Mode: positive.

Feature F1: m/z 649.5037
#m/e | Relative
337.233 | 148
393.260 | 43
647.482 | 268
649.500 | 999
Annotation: Composition C37H70NaO7+; not identified further. Retention 10.3 min.

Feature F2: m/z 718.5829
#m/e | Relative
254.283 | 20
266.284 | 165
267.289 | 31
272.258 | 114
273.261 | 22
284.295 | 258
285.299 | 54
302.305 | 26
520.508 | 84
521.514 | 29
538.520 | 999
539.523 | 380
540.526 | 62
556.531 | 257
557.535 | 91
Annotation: Probably HexCer 34:0;O3, C40H79NO9, as [M+H]+. Retention 10.5 min.
Annotated peaks: 266.284 C18H36N+; 272.258 C16H34NO2+; 284.295 C18H38NO+; 520.508 C34H66NO2+ (C6H14O7 lost); 538.520 C34H68NO3+ (C6H12O6 lost); 556.531 C34H70NO4+ (C6H10O5 lost)

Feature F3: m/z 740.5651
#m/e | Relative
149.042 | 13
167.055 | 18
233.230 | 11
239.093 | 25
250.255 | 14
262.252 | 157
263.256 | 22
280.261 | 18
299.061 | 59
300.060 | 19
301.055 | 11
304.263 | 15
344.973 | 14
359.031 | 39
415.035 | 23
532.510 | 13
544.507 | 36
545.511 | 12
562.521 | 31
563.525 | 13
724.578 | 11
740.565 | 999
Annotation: Probably HexCer 34:0;O3, C40H79NO9, as [M+Na]+. This ion alone may not settle the call. Retention 10.5 min.
Annotated peaks: 167.055 C5H11O6+; 262.252 C18H32N+; 280.261 C16H35NNaO+; 304.263 C20H34NO+; 532.510 C35H66NO2+; 544.507 C34H67NNaO2+ (C6H12O7 lost); 740.565 C40H79NNaO9+ precursor

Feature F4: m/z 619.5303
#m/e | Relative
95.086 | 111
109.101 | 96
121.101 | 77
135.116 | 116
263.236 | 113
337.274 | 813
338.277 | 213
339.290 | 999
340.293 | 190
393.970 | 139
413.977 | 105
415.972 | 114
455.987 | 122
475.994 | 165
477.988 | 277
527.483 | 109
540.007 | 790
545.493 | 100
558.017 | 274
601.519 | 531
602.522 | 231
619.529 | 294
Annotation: Likely formula C39H70O5 ([M+H]+, ion C39H71O5+). Retention 10.6 min.
Annotated peaks: 95.086 C7H11+; 109.101 C8H13+; 121.101 C9H13+; 135.116 C10H15+; 263.236 C18H31O+; 337.274 C21H37O3+; 339.290 C21H39O3+; 527.483 C36H63O2+ (C3H8O3 lost); 545.493 C36H65O3+ (C3H6O2 lost); 601.519 C39H69O4+ (H2O lost); 619.529 C39H71O5+ precursor

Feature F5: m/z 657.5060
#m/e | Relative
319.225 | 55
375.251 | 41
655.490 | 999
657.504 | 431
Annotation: Composition C39H70NaO6+; not identified further. Retention 10.7 min.

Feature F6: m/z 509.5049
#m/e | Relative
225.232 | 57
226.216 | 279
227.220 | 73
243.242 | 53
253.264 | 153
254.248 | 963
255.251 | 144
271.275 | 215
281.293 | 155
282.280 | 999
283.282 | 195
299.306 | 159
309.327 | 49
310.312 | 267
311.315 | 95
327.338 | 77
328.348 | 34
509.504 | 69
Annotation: Composition C32H65N2O2+; not identified further. Class: Fatty Acyls. Retention 11.2 min.
Annotated peaks: 225.232 C14H29N2+; 226.216 C14H28NO+; 243.242 C14H31N2O+; 253.264 C16H33N2+; 254.248 C16H32NO+; 271.275 C16H35N2O+; 299.306 C18H39N2O+; 309.327 C20H41N2+; 327.338 C20H43N2O+ (C12H22O lost); 509.504 C32H65N2O2+ precursor

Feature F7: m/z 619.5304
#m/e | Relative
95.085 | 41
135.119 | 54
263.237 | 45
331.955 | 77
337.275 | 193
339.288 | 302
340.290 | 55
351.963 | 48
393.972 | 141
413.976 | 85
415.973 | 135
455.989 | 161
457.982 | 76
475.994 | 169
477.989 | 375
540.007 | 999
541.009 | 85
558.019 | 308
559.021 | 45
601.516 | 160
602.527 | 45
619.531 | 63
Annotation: Ion formula probably C39H71O5+. Much of the strong signal is not assigned to this ion. Retention 11.2 min.

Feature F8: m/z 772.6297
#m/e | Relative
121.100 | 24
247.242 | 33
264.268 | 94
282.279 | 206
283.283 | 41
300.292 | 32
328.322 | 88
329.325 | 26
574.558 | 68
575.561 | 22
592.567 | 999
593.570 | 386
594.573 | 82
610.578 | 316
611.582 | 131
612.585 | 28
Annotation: Likely formula C44H85NO9 ([M+H]+, ion C44H86NO9+). Class: Sphingolipids. Retention 11.2 min.
Annotated peaks: 264.268 C18H34N+; 282.279 C18H36NO+; 328.322 C20H42NO2+; 592.567 C38H74NO3+ (C6H12O6 lost); 610.578 C38H76NO4+ (C6H10O5 lost)

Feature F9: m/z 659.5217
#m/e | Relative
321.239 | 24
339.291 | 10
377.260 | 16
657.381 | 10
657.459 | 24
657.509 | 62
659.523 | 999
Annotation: Composition C39H72NaO6+; not identified further. This scan alone may not settle the call. Retention 11.3 min.

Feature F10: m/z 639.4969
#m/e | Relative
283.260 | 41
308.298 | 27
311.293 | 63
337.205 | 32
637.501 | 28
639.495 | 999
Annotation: Ion formula probably C41H67O5+. This scan alone may not settle the call. Retention 11.5 min.

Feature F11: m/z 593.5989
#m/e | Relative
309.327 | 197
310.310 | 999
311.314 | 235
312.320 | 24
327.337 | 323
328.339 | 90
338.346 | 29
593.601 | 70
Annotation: [M+H]+ of C38H76N2O2; probably CCCCCCCCCCCCCCCCCC(=O)NCCNC(=O)CCCCCCCCCCCCCCCCC or a near isomer. Retention 11.9 min.
Chance of each structure for C38H76N2O2 [M+H]+: CCCCCCCCCCCCCCCCCC(=O)NCCNC(=O)CCCCCCCCCCCCCCCCC: 0.75; not listed: 0.25
Annotated peaks: 309.327 C20H41N2+; 310.310 C20H40NO+; 327.337 C20H43N2O+; 593.601 C38H77N2O2+ precursor

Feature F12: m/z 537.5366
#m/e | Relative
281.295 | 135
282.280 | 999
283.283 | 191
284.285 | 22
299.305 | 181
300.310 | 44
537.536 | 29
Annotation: Tentatively N-[2-(hexadecanoylamino)ethyl]hexadecanamide, CCCCCCCCCCCCCCCC(=O)NCCNC(=O)CCCCCCCCCCCCCCC or a related isomer (C34H68N2O2, [M+H]+). Class: Fatty Acyls. Retention 12.0 min.
Chance of each structure for C34H68N2O2 [M+H]+: N-[2-(hexadecanoylamino)ethyl]hexadecanamide, CCCCCCCCCCCCCCCC(=O)NCCNC(=O)CCCCCCCCCCCCCCC: 0.68; not listed: 0.32
Annotated peaks: 281.295 C18H37N2+; 282.280 C18H36NO+; 299.305 C18H39N2O+; 537.536 C34H69N2O2+ precursor

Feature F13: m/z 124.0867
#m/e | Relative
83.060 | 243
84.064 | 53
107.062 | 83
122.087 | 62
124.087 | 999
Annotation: Composition C6H10N3+; not identified further. This scan alone may not settle the call. Retention 13.2 min.
Annotated peaks: 83.060 C4H7N2+ (C2H3N lost); 124.087 C6H10N3+ precursor

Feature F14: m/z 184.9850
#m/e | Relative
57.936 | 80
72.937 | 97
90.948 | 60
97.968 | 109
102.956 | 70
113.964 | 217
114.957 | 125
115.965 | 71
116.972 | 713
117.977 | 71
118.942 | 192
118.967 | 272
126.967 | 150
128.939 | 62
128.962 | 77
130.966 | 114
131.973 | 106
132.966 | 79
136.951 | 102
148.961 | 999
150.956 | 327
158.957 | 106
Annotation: Likely inorganic or metal-containing ion. Retention 13.3 min.

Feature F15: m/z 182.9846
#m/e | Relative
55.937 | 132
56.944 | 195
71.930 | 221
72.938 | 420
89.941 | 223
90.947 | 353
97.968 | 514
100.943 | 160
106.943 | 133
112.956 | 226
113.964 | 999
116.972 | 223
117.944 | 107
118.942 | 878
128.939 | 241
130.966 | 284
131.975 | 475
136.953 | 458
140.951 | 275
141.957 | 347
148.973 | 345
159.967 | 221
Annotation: Likely inorganic or metal-containing ion. Retention 13.4 min.

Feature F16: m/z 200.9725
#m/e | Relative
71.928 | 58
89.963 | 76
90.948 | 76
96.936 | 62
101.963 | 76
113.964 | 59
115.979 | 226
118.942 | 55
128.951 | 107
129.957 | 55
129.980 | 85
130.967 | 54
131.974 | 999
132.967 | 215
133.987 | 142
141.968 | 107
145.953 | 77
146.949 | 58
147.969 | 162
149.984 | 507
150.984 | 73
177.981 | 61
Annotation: Likely inorganic or metal-containing ion. Retention 13.5 min.

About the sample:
Source given for the study: food metagenome
MS platform: maXis
Study design: Food and beverage samples from Italy, including plants, insects, dairy and processed foods, were profiled by untargeted LC-MS/MS after ethanol-water extraction. The design is a survey of many food types, with no treatment groups.
Method: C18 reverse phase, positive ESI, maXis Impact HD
Extract: ethanol-water (19:1)
Food source: complex
Material: Osvego buiscuits
Dataset: GFOP - Food - Italy - Italy plate2
Keywords: food, Italy
Accession: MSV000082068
